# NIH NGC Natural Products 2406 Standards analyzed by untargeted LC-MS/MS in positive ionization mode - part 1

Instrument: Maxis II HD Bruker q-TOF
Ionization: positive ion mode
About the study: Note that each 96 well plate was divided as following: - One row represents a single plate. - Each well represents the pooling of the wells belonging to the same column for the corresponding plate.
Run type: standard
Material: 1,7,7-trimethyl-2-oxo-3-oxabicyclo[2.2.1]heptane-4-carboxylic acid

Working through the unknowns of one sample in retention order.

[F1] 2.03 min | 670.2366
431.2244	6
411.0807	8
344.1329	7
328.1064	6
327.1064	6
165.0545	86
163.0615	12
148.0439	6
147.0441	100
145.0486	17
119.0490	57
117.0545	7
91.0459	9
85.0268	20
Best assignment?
Best ion formula, uncertain: C30H40NO16+.
Peak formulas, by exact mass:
- 344.1329 C15H22NO8+
- 328.1064 C14H18NO8+
- 327.1064 C15H19O8+
- 165.0545 C9H9O3+
- 163.0615 C6H11O5+
- 147.0441 C9H7O2+
- 145.0486 C6H9O4+
- 119.0490 C8H7O+
- 117.0545 C5H9O3+
- 85.0268 C4H5O2+

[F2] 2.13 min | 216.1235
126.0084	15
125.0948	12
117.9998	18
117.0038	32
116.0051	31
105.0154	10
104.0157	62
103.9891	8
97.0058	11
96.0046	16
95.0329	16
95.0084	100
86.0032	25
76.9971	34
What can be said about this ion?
Best ion formula, uncertain: C10H18NO4+. This scan alone may not settle the call. Some main peaks are unassigned, so the spectrum may be mixed.

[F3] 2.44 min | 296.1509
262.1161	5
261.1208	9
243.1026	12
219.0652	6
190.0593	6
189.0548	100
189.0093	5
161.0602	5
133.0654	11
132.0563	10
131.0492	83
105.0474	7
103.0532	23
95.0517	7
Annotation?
Likely formula C15H18O5 ([M+NH4]+, ion C15H22NO5+).
Peak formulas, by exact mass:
- 243.1026 C15H15O3+ loss of 2 H2O + NH3
- 219.0652 C12H11O4+ loss of C3H11NO
- 161.0602 C10H9O2+
- 133.0654 C9H9O+
- 131.0492 C9H7O+
- 103.0532 C8H7+
Possible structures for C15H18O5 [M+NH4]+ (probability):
- Meranzin, COc1ccc2ccc(=O)oc2c1CC(O)C(C)(C)O, p=30%
- 8-(2,3-dihydroxypentyl)-7-methoxychromen-2-one, CCC(O)C(O)Cc1c(OC)ccc2ccc(=O)oc12, p=6%
- not listed, p=64%

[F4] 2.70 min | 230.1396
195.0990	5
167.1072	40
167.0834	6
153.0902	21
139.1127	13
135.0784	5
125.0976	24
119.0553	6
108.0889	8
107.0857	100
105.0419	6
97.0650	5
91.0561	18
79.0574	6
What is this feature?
Best ion formula, uncertain: C11H20NO4+.
Peak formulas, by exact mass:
- 167.1072 C10H15O2+ loss of CH5NO2
- 153.0902 C9H13O2+ loss of C2H7NO2
- 139.1127 C9H15O+ loss of C2H5NO3
- 125.0976 C8H13O+
- 107.0857 C8H11+
- 97.0650 C6H9O+
- 91.0561 C7H7+

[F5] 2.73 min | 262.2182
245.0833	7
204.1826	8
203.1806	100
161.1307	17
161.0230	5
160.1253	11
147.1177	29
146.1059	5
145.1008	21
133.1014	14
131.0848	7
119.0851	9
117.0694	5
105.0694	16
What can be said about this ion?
Best ion formula, uncertain: C17H28NO+.
Peak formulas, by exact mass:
- 203.1806 C15H23+ loss of C2H5NO
- 161.1307 C12H17+
- 147.1177 C11H15+
- 145.1008 C11H13+
- 133.1014 C10H13+
- 131.0848 C10H11+
- 119.0851 C9H11+
- 117.0694 C9H9+
- 105.0694 C8H9+

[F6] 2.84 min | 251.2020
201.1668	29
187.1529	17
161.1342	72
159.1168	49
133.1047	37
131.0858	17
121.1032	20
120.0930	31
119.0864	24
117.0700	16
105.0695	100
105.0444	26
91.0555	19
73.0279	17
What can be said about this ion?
Best ion formula, uncertain: C16H27O2+.
Peak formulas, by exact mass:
- 161.1342 C12H17+ loss of C4H10O2
- 131.0858 C10H11+
- 119.0864 C9H11+
- 117.0700 C9H9+
- 105.0695 C8H9+
- 91.0555 C7H7+
- 73.0279 C3H5O2+

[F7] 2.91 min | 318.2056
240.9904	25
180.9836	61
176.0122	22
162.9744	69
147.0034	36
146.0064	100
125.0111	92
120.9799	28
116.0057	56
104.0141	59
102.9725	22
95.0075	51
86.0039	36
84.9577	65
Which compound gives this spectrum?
Best ion formula, uncertain: C17H29NNaO3+. This ion alone may not settle the call. Some main peaks are unassigned, so the spectrum may be mixed.

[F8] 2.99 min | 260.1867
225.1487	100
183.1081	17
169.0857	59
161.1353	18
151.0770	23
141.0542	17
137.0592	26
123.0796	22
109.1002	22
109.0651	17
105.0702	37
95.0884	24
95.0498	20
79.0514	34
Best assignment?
Best ion formula, uncertain: C13H26NO4+.
Peak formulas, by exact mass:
- 225.1487 C13H21O3+ loss of H2O + NH3
- 141.0542 C7H9O3+
- 137.0592 C8H9O2+
- 123.0796 C8H11O+
- 109.1002 C8H13+
- 109.0651 C7H9O+
- 105.0702 C8H9+
- 95.0498 C6H7O+

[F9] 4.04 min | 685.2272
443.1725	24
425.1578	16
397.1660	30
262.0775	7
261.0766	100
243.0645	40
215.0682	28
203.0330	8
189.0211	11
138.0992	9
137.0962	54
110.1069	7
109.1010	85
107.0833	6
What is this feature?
Tentatively CC=C(C)C(=O)OC1C(=O)c2c(ccc3ccc(=O)oc23)OC1(C)C (C19H18O6, [2M+H]+). This ion alone may not settle the call.
Peak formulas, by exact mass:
- 443.1725 C24H27O8+
- 261.0766 C14H13O5+
- 243.0645 C14H11O4+
- 215.0682 C13H11O3+
- 203.0330 C11H7O4+
- 137.0962 C9H13O+
- 109.1010 C8H13+

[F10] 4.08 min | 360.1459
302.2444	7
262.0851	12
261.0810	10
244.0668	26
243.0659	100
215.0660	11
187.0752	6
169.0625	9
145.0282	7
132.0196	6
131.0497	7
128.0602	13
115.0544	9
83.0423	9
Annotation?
Likely CC=C(C)C(=O)OC1C(=O)c2c(ccc3ccc(=O)oc23)OC1(C)C (C19H18O6, [M+NH4]+).
Peak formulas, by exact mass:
- 262.0851 C17H12NO2+ loss of C2H10O4
- 243.0659 C14H11O4+ (piece *C1C(=O)c2c(ccc3ccc(=O)oc23)OC1(C)C)
- 187.0752 C12H11O2+
- 145.0282 C9H5O2+
- 131.0497 C9H7O+
- 115.0544 C9H7+
Possible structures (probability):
- CC=C(C)C(=O)OC1C(=O)c2c(ccc3ccc(=O)oc23)OC1(C)C as [M+NH4]+, p=82%
- Cc1oc(-c2ccc3c(c2)OCCO3)cc1C(=O)NC(C(=O)O)C(C)C as [M+H]+, p=6%
- not listed, p=12%

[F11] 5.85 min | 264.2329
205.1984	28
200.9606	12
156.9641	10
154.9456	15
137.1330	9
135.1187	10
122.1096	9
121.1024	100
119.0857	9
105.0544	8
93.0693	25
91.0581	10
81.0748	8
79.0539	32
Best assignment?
Best ion formula, uncertain: C17H30NO+.
Peak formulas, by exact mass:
- 137.1330 C10H17+
- 135.1187 C10H15+
- 121.1024 C9H13+
- 119.0857 C9H11+
- 93.0693 C7H9+
- 79.0539 C6H7+
